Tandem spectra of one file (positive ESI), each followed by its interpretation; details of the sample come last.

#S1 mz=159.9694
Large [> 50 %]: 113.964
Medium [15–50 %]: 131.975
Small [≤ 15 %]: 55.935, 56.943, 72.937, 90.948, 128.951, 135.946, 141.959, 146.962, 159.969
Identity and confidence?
Likely inorganic or metal-containing ion. Confidence 0.80. Retention time: 1.6 min.

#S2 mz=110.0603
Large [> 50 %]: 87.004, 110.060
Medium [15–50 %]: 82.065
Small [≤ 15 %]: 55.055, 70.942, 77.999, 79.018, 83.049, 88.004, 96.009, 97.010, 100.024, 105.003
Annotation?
Best ion formula, uncertain: C6H8NO+. This scan alone may not settle the call. Some main peaks are unassigned, so the spectrum may be mixed. Retention time: 1.6 min.

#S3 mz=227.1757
Large [> 50 %]: 100.112 [C6H14N+], 227.175 [C12H23N2O2+ (precursor)]
Medium [15–50 %]: 90.977, 183.065, 209.165 [C12H21N2O+ (loss of H2O)]
Small [≤ 15 %]: 55.055 [C4H7+], 55.932, 57.054, 69.055, 72.081 [C4H10N+], 80.948, 84.045 [C4H6NO+], 86.097 [C5H12N+], 98.060 [C5H8NO+], 101.116, 116.070 [C5H10NO2+], 128.951, 137.011, 137.060, 158.964, 163.940, 165.055, 167.071, 181.086, 183.114 [C9H15N2O2+ (loss of C3H8)], 186.957, 203.938, 208.944
What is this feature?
Best ion formula, uncertain: C12H23N2O2+. Confidence 0.81. Retention time: 1.5 min.
Ranked candidates for C12H22N2O2 [M+H]+: 1,8-diazacyclotetradecane-2,7-dione, O=C1CCCCC(=O)NCCCCCCN1 23% | none of these 77%

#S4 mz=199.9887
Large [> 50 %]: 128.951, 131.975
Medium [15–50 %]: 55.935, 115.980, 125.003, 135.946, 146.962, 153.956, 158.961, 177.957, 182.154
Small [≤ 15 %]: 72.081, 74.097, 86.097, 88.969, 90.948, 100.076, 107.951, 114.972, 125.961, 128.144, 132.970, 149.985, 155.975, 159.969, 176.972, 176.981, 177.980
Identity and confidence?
Likely inorganic or metal-containing ion. Confidence 0.80. Retention time: 1.5 min.

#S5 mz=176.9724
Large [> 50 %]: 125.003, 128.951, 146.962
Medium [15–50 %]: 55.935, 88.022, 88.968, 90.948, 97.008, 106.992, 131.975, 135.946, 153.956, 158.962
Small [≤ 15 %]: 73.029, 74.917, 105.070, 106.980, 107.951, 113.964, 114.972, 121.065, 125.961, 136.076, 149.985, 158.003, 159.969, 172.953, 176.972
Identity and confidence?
Likely inorganic or metal-containing ion. Confidence 0.80. Retention time: 1.6 min.

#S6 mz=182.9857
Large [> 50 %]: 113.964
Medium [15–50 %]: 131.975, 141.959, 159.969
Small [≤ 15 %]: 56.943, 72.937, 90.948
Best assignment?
Likely inorganic or metal-containing ion. Confidence 0.80. Retention time: 1.6 min.

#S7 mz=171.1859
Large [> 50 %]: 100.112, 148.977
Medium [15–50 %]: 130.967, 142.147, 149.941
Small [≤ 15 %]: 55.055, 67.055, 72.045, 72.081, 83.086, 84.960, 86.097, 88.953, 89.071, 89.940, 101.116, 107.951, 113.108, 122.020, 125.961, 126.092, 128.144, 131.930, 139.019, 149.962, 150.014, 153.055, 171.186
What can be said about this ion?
Likely formula C10H22N2 ([M+H]+, ion C10H23N2+). Retention time: 1.6 min.

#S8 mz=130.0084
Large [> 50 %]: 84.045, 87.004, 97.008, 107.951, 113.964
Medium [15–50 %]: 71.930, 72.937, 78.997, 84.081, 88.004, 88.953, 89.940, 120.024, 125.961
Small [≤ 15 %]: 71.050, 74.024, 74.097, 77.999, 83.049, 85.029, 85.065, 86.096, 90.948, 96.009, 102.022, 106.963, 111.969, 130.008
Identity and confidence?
By mass alone: 85.029 C4H5O2+. Retention time: 1.7 min.

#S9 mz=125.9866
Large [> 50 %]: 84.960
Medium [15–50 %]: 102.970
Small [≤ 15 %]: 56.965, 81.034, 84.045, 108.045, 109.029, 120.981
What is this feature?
Probably not a sample metabolite as such: calcium adduct ion, CaC3H4NO2+. Confidence 0.65. Retention time: 1.6 min.

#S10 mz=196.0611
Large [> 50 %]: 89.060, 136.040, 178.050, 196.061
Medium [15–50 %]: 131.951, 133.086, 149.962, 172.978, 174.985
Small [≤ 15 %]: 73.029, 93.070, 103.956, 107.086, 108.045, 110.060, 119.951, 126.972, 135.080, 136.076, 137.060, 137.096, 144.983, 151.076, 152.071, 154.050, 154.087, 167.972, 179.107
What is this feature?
[M+H]+ of C9H9NO4, probably N-Acetyl Mesalazine, CC(=O)Nc1ccc(O)c(C(=O)O)c1. Retention time: 1.5 min.

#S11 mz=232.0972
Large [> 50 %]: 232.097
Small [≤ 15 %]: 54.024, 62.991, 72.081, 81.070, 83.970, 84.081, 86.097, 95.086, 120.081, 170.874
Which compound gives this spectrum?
Best ion formula, uncertain: C13H14NO3+. This scan alone may not settle the call. Retention time: 1.5 min.

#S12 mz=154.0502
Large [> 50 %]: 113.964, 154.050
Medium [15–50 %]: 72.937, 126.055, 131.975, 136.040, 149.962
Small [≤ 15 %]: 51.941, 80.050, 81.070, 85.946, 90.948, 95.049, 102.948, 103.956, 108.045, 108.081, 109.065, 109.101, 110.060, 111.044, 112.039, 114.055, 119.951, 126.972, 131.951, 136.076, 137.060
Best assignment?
Likely formula C7H7NO3 ([M+H]+, ion C7H8NO3+). Retention time: 1.7 min.

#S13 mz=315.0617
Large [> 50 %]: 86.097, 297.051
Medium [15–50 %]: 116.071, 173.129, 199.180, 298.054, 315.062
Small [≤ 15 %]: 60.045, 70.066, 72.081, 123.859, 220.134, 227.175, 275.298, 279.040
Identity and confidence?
Likely formula C15H10N2O6 ([M+H]+, ion C15H11N2O6+). Retention time: 1.6 min.

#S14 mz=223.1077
Large [> 50 %]: 134.060 [C8H8NO+ (loss of C3H7NO2)]
Small [≤ 15 %]: 93.070 [C7H9+], 113.964, 135.064, 136.040 [C7H6NO2+ (loss of C4H9NO)], 137.965, 141.959, 155.975, 156.983, 159.969, 165.055 [C9H9O3+ (loss of C2H6N2)], 174.994, 177.957, 200.973
Which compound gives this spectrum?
Best ion formula, uncertain: C11H15N2O3+. Confidence 0.78. Retention time: 1.5 min.

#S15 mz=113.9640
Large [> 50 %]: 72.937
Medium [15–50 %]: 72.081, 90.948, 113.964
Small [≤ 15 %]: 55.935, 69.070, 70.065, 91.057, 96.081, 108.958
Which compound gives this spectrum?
Probably not a sample metabolite as such: iron adduct ion, FeC2H4NO+. Confidence 0.97. Retention time: 1.5 min.

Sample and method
Organism: Homo sapiens
MS platform: Q Exactive
Study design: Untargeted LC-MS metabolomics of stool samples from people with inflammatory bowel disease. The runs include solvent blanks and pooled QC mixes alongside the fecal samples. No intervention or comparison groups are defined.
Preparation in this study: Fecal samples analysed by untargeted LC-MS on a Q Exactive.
Clinical group: inflammatory bowel disease
Material: feces
Project: IBD Stool Samples Metabolomics
